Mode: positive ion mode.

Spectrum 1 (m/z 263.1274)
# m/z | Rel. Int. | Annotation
223.060 | 0.36 | 
165.091 | 0.70 | C10H13O2+ (loss of C5H6O2)
123.080 | 1.00 | C8H11O+
95.085 | 0.04 | C7H11+
Annotation: C15H19O4+; most likely C15H18O4 as [M+H]+. No structure assigned. Retention 8.8 min.

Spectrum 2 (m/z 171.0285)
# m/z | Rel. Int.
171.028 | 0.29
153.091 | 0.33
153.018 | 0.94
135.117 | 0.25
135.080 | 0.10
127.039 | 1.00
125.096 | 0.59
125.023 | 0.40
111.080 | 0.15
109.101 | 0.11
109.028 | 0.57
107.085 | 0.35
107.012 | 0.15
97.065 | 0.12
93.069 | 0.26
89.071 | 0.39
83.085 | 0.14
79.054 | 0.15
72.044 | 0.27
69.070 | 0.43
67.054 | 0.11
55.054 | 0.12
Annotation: Tentatively Gallic acid, O=C(O)c1cc(O)c(O)c(O)c1 or a related isomer (C7H6O5, [M+H]+). Retention 9.3 min.

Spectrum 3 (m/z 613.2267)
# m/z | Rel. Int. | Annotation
387.143 | 0.07 | C21H23O7+
357.133 | 0.06 | C20H21O6+
249.112 | 0.33 | C14H17O4+
235.096 | 0.12 | C13H15O4+
233.080 | 0.14 | C13H13O4+
209.080 | 0.07 | C11H13O4+
207.065 | 0.05 | C11H11O4+
205.086 | 0.10 | C12H13O3+
191.070 | 0.06 | C11H11O3+
181.049 | 0.44 | C9H9O4+
177.054 | 0.04 | C10H9O3+
175.075 | 0.04 | C11H11O2+
173.060 | 0.24 | C11H9O2+
167.070 | 1.00 | C9H11O3+
161.059 | 0.05 | C10H9O2+
153.055 | 0.06 | C8H9O3+
151.075 | 0.05 | C9H11O2+
151.039 | 0.05 | C8H7O3+
149.060 | 0.04 | C9H9O2+
147.044 | 0.05 | C9H7O2+
145.064 | 0.05 | C10H9O+
137.060 | 0.10 | C8H9O2+
Annotation: C32H37O12+; most likely C32H36O12 as [M+H]+. No structure assigned. Likely class: Furanoid lignans. Retention 9.5 min.

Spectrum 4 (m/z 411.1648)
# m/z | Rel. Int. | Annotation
363.143 | 0.14 | C19H23O7+ (loss of CH4O2)
283.096 | 0.09 | C17H15O4+
227.091 | 0.05 | C11H15O5+
209.080 | 0.30 | C11H13O4+
197.081 | 0.20 | C10H13O4+
191.071 | 0.07 | C11H11O3+
185.080 | 0.10 | C9H13O4+
181.049 | 0.08 | C9H9O4+
179.070 | 0.06 | C10H11O3+
177.054 | 0.50 | C10H9O3+
167.070 | 1.00 | C9H11O3+
162.067 | 0.12 | C10H10O2+•
161.060 | 0.09 | C10H9O2+
155.070 | 0.05 | C8H11O3+
153.055 | 0.05 | C8H9O3+
149.059 | 0.13 | C9H9O2+
147.044 | 0.07 | C9H7O2+
137.060 | 0.15 | C8H9O2+
133.064 | 0.05 | C9H9O+
121.065 | 0.06 | C8H9O+
Annotation: C20H27O9+; most likely C20H26O9 as [M+H]+. No structure assigned. Retention 9.0 min.

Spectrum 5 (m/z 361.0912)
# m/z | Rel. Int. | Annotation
361.090 | 1.00 | C18H17O8+ (precursor)
346.068 | 0.09 | 
331.043 | 0.20 | C16H11O8+ (loss of C2H6)
289.180 | 0.32 | 
261.185 | 0.08 | 
191.070 | 0.09 | C11H11O3+
185.117 | 0.08 | 
183.065 | 0.10 | C9H11O4+
181.049 | 0.11 | C9H9O4+
180.078 | 0.10 | C10H12O3+•
179.070 | 0.14 | C10H11O3+
167.070 | 0.95 | C9H11O3+
163.076 | 0.14 | C10H11O2+
162.067 | 0.12 | C10H10O2+•
151.075 | 0.12 | C9H11O2+
147.044 | 0.15 | C9H7O2+
137.059 | 0.10 | C8H9O2+
125.059 | 0.09 | C7H9O2+
119.049 | 0.10 | C8H7O+
107.049 | 0.09 | C7H7O+
105.070 | 0.08 | C8H9+
95.085 | 0.08 | C7H11+
Annotation: C18H17O8+; most likely C18H16O8 as [M+H]+. No structure assigned. Retention 9.3 min.

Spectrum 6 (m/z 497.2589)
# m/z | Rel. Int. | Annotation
307.116 | 0.08 | 
301.106 | 0.10 | 
299.092 | 0.05 | 
271.096 | 0.27 | C16H15O4+
211.076 | 0.05 | C14H11O2+
177.055 | 0.14 | C10H9O3+
171.138 | 0.38 | C10H19O2+
167.070 | 0.12 | C9H11O3+
161.060 | 0.05 | C10H9O2+
153.127 | 1.00 | C10H17O+
153.055 | 0.11 | C8H9O3+
151.039 | 0.12 | C8H7O3+
149.060 | 0.10 | C9H9O2+
137.060 | 0.55 | C8H9O2+
135.117 | 0.14 | C10H15+
109.101 | 0.09 | C8H13+
95.085 | 0.06 | C7H11+
85.028 | 0.19 | C4H5O2+
83.049 | 0.05 | C5H7O+
81.070 | 0.05 | C6H9+
71.049 | 0.05 | C4H7O+
69.070 | 0.16 | C5H9+
Annotation: Ion formula probably C22H41O12+. Retention 9.1 min.

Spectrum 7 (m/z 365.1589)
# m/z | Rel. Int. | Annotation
271.095 | 0.06 | C16H15O4+ (loss of C3H10O3)
193.086 | 0.07 | C11H13O3+
175.075 | 0.09 | C11H11O2+
168.073 | 0.12 | 
167.070 | 1.00 | C9H11O3+
163.076 | 0.04 | C10H11O2+
151.075 | 0.15 | C9H11O2+
149.060 | 0.05 | C9H9O2+
137.060 | 0.15 | C8H9O2+
Annotation: C19H25O7+; most likely C19H24O7 as [M+H]+. No structure assigned. Retention 8.9 min.
Ranked candidates for C19H24O7 [M+H]+: COc1cc(CC(CO)c2cc(OC)c(O)c(OC)c2)cc(OC)c1O: 0.17 | COc1cc(C(O)C(CO)Oc2c(OC)cc(C)cc2OC)ccc1O: 0.04 | not listed: 0.79

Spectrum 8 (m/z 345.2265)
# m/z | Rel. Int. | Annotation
313.106 | 0.14 | 
304.230 | 0.05 | 
291.193 | 0.08 | 
286.220 | 0.12 | 
273.186 | 0.06 | 
191.070 | 0.07 | 
177.091 | 0.18 | C11H13O2+
163.075 | 0.41 | C10H11O2+
151.075 | 0.08 | C9H11O2+
139.111 | 0.06 | C9H15O+
138.063 | 0.06 | 
137.060 | 1.00 | C8H9O2+
135.080 | 0.08 | C9H11O+
133.065 | 0.18 | C9H9O+
131.049 | 0.15 | C9H7O+
121.101 | 0.07 | C9H13+
103.054 | 0.05 | C8H7+
81.070 | 0.07 | C6H9+
75.026 | 0.20 | 
Annotation: Ion formula probably C18H33O6+. This spectrum alone may not be enough to confirm it. Retention 9.4 min.
Ranked candidates for C18H32O6 [M+H]+: O=C(O)CCCCCCCCCCCOC(=O)CCCCC(=O)O (in silico): 0.10 | not listed: 0.90

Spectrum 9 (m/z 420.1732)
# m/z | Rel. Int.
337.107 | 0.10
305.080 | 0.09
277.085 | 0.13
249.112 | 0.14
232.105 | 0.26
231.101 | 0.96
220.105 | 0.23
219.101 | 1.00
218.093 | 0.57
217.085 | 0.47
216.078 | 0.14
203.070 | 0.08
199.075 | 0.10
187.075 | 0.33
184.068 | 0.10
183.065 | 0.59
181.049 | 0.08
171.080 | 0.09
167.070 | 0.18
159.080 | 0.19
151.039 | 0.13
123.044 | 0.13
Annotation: The ion is C22H27O8+. The selected precursor is its M+1 isotope peak. Retention 9.4 min.

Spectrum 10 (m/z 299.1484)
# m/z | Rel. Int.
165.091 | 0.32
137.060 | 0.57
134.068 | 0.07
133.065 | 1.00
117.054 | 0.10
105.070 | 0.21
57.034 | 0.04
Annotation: Formula candidates: C15H23O6+, score 0.87. Top candidate: [M+H]+ of C15H22O6. Assuming C15H23O6+: peaks explained: 165.091 C10H13O2+, 137.060 C8H9O2+, 133.065 C9H9O+, 117.054 C5H9O3+, 105.070 C8H9+, 57.034 C3H5O+. Retention 9.4 min.

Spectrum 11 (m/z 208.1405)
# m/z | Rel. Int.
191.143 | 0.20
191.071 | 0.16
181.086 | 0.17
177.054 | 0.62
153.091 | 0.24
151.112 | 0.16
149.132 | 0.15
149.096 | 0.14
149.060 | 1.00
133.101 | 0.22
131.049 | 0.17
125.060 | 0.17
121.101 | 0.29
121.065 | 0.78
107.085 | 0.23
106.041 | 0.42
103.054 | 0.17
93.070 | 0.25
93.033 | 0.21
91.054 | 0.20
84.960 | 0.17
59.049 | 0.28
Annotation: Small ions: 59.049 C3H7O+. Retention 8.8 min.

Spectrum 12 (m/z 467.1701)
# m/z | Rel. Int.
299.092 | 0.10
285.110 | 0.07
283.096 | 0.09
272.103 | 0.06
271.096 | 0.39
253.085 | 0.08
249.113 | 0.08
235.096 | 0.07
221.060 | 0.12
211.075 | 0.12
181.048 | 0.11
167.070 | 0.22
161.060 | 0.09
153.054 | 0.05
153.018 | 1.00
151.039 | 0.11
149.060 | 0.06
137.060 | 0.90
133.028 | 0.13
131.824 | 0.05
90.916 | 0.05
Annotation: Formula candidates: C27H23N4O4+, score 0.11. Small ions: 153.054 C8H9O3+. Retention 9.0 min.

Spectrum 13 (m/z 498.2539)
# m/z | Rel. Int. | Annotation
129.054 | 0.07 | C6H9O3+
127.112 | 0.42 | C8H15O+
111.044 | 0.07 | C6H7O2+
109.101 | 1.00 | C8H13+
85.028 | 0.25 | C4H5O2+
83.049 | 0.05 | C5H7O+
71.049 | 0.21 | C4H7O+
67.054 | 0.05 | C5H7+
57.034 | 0.04 | C3H5O+
Annotation: Ion formula probably C21H40NO12+. Retention 8.8 min.

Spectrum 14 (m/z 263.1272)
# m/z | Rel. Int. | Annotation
263.128 | 0.63 | C15H19O4+ (precursor)
245.139 | 0.23 | 
227.128 | 0.49 | 
210.121 | 0.12 | 
209.117 | 0.61 | C12H17O3+ (loss of C3H2O)
203.107 | 0.13 | C13H15O2+ (loss of C2H4O2)
202.099 | 0.28 | C13H14O2+•
191.107 | 0.56 | C12H15O2+ (loss of C3H4O2)
182.126 | 0.14 | 
181.123 | 0.59 | C11H17O2+ (loss of C4H2O2)
175.076 | 0.12 | C11H11O2+ (loss of C4H8O2)
169.085 | 0.67 | C9H13O3+ (loss of C6H6O)
167.107 | 0.39 | C10H15O2+ (loss of C5H4O2)
165.091 | 0.25 | C10H13O2+ (loss of C5H6O2)
164.115 | 0.25 | 
163.112 | 1.00 | C11H15O+
145.101 | 0.29 | C11H13+
135.117 | 0.24 | C10H15+
123.080 | 0.46 | C8H11O+
121.101 | 0.55 | C9H13+
113.060 | 0.29 | C6H9O2+
107.086 | 0.41 | C8H11+
Annotation: C15H19O4+; most likely C15H18O4 as [M+H]+. No structure assigned. Retention 9.4 min.

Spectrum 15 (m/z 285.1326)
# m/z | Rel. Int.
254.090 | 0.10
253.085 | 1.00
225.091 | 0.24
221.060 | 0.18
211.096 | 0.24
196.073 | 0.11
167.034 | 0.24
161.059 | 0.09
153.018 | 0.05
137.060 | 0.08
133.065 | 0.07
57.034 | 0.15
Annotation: Ion formula probably C14H21O6+. This ion alone may not settle the call. Much of the strong signal is not assigned to this ion. Retention 9.2 min.

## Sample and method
Organisms in the study include: Aspergillaceae sp., Meruliaceae sp.
MS platform: Q Exactive Plus
Preparation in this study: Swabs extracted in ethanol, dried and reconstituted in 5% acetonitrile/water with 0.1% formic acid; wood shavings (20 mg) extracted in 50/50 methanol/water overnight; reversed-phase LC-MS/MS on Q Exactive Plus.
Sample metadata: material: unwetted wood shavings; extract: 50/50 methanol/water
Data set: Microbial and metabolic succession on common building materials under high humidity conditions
Tags: metabolomics, built environment, wood
MassIVE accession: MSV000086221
